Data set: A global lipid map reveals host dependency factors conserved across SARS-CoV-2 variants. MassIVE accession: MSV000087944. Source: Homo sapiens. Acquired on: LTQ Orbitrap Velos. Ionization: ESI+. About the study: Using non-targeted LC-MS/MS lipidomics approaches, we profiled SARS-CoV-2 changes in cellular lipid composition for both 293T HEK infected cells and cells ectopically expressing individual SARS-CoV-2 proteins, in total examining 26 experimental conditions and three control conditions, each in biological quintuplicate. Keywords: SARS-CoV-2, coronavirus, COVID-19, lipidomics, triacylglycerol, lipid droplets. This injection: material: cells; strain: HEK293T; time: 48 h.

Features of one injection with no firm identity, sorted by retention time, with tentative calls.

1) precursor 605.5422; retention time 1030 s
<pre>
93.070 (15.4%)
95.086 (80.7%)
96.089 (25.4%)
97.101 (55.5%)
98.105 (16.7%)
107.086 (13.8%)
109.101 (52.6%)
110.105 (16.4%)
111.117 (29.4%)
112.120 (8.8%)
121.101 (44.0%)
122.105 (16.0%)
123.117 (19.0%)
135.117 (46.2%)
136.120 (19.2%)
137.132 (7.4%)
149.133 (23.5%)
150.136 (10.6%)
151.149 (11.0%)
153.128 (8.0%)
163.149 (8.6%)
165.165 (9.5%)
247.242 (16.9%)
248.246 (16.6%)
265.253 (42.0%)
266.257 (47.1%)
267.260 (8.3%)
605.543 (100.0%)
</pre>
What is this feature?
By mass alone: 165.165 C12H21+, 163.149 C12H19+, 153.128 C10H17O+, 151.149 C11H19+, 149.133 C11H17+, 137.132 C10H17+, 135.117 C10H15+, 123.117 C9H15+, 121.101 C9H13+, 111.117 C8H15+, 109.101 C8H13+, 107.086 C8H11+, 97.101 C7H13+, 95.086 C7H11+, 93.070 C7H9+.

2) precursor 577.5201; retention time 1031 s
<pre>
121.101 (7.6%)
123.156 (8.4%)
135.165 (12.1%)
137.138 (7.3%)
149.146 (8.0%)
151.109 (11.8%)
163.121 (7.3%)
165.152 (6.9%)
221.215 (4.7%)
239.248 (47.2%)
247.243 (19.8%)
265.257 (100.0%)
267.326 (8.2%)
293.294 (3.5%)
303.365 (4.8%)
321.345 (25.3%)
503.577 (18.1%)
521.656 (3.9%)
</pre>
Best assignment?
Tentative composition C37H69O4+. Much of the strong signal is not assigned to this ion.

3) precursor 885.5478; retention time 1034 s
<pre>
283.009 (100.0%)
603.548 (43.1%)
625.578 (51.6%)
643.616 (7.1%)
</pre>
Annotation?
Tentative composition C45H83NaO13P+. This scan alone may not settle the call.
Peak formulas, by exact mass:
283.009 C11H7O9+
625.578 C39H77O5+

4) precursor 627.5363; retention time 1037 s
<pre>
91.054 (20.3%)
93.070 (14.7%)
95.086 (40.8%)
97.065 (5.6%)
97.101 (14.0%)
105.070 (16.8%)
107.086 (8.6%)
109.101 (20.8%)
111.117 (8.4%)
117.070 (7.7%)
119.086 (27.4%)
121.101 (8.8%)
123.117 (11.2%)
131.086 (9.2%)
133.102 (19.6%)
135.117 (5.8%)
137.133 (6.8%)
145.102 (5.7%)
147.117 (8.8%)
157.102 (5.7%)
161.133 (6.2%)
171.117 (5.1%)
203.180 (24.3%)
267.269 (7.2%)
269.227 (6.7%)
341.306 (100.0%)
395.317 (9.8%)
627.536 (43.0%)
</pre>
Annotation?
Tentative composition C41H71O4+.
Peak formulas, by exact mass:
91.054 C7H7+
93.070 C7H9+
95.086 C7H11+
97.065 C6H9O+
97.101 C7H13+
105.070 C8H9+
107.086 C8H11+
109.101 C8H13+
111.117 C8H15+
117.070 C9H9+
119.086 C9H11+
121.101 C9H13+
123.117 C9H15+
131.086 C10H11+
133.102 C10H13+
135.117 C10H15+
137.133 C10H17+
145.102 C11H13+
147.117 C11H15+
157.102 C12H13+
161.133 C12H17+
171.117 C13H15+
203.180 C15H23+
267.269 C18H35O+
269.227 C20H29+
341.306 C21H41O3+
395.317 C24H43O4+
627.536 C41H71O4+ precursor

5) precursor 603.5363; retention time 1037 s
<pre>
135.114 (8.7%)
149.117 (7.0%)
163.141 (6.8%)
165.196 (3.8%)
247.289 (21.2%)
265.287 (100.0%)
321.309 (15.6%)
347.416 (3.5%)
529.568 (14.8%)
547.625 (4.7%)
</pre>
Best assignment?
Tentative composition C39H71O4+.

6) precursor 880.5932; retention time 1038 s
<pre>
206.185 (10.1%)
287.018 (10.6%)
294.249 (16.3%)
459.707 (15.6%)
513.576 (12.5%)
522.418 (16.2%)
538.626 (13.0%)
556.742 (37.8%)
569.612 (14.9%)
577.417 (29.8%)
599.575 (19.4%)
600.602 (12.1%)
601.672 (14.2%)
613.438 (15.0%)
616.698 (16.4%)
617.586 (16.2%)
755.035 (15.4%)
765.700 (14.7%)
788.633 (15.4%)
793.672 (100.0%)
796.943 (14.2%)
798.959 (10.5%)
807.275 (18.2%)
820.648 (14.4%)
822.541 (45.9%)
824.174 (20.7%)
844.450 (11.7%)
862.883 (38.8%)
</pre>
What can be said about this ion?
Tentative composition C45H87NO13P+. This scan alone may not settle the call. Much of the strong signal is not assigned to this ion.

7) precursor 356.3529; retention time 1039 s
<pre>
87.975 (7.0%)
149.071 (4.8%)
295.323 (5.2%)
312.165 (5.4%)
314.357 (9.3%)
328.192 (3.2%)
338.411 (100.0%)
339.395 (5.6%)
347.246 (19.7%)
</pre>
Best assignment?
The ion is C22H46NO2+. Much of the strong signal is not assigned to this ion.

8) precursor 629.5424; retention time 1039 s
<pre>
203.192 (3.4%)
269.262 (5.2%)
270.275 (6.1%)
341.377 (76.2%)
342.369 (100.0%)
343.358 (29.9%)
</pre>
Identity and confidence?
Tentative composition C41H71O4+. What was isolated is the M+2 isotope of that ion.

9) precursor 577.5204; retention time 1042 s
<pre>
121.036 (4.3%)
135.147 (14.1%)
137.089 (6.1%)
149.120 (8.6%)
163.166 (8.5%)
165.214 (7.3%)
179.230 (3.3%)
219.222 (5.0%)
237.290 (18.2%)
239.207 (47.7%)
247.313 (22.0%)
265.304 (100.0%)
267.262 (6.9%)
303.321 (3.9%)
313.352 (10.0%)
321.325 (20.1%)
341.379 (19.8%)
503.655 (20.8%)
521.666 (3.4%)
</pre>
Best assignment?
The ion is C37H69O4+. This scan alone may not settle the call. Much of the strong signal is not assigned to this ion.

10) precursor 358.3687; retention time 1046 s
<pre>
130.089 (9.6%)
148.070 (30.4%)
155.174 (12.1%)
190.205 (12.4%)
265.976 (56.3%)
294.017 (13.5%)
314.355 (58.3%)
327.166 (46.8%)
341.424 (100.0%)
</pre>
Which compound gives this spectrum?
Tentative composition C22H48NO2+.

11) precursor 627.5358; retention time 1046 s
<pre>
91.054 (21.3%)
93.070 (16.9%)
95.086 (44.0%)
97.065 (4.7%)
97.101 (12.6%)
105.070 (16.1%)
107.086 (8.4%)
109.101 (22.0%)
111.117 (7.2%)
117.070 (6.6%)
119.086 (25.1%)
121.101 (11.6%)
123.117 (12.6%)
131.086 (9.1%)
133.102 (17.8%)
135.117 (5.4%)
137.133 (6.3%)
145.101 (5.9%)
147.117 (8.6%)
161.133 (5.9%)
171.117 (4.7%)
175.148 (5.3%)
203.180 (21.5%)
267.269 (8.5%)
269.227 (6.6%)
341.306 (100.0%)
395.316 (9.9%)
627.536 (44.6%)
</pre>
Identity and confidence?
Tentative composition C41H71O4+.
Peak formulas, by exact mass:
91.054 C7H7+
93.070 C7H9+
95.086 C7H11+
97.065 C6H9O+
97.101 C7H13+
105.070 C8H9+
107.086 C8H11+
109.101 C8H13+
111.117 C8H15+
117.070 C9H9+
119.086 C9H11+
121.101 C9H13+
123.117 C9H15+
131.086 C10H11+
133.102 C10H13+
135.117 C10H15+
137.133 C10H17+
145.101 C11H13+
147.117 C11H15+
161.133 C12H17+
171.117 C13H15+
175.148 C13H19+
203.180 C15H23+
267.269 C18H35O+
269.227 C20H29+
341.306 C21H41O3+
395.316 C24H43O4+
627.536 C41H71O4+ precursor

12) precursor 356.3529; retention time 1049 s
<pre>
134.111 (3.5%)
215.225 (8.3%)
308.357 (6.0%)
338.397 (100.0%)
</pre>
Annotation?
The ion is C22H46NO2+. Much of the strong signal is not assigned to this ion.

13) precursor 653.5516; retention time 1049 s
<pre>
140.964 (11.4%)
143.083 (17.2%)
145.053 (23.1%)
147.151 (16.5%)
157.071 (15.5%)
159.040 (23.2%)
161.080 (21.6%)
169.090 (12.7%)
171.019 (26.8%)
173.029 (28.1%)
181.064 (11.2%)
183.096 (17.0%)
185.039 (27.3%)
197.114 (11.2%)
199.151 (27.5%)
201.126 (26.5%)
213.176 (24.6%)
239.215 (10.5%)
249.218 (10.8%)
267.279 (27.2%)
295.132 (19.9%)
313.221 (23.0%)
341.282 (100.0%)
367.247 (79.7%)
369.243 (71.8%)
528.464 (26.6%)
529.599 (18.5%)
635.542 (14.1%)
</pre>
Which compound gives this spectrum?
The ion is C43H73O4+. This scan alone may not settle the call. Much of the strong signal is not assigned to this ion.

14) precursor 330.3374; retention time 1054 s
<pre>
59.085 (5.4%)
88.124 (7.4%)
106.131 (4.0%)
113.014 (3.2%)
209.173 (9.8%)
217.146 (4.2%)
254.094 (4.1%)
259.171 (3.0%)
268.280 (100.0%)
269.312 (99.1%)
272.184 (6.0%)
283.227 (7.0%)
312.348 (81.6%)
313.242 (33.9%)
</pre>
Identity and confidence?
Tentative composition C20H44NO2+. This scan alone may not settle the call. Much of the strong signal is not assigned to this ion.

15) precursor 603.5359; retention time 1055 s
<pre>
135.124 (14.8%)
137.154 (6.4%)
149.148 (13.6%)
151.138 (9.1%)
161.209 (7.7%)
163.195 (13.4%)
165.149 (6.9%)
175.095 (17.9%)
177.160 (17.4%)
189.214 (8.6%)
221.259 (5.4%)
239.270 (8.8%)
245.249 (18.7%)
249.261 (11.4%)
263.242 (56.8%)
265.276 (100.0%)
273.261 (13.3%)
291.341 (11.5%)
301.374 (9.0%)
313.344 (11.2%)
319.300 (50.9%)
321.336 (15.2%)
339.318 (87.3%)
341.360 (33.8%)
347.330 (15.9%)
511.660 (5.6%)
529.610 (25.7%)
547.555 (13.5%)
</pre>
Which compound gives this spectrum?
Tentative composition C39H71O4+. Much of the strong signal is not assigned to this ion.
